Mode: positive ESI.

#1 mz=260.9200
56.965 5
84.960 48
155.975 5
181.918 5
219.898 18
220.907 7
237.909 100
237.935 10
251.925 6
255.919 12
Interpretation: Likely inorganic or metal-containing ion. Retention 12.1 min.

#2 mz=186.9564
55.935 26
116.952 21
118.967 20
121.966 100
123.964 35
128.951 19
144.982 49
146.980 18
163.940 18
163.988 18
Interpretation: Likely inorganic or metal-containing ion. Retention 12.1 min.

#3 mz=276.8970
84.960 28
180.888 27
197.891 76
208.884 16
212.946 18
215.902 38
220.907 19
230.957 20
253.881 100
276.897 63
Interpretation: Likely inorganic or metal-containing ion. Retention 12.0 min.

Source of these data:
Organism or sample type: Mus musculus
Mass spectrometer: Q Exactive
Extract: methanol-water (4:1)
Material: serum
Method: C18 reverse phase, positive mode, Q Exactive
Strain: C57BL/6N
Study: ONR Primary - plasma
MassIVE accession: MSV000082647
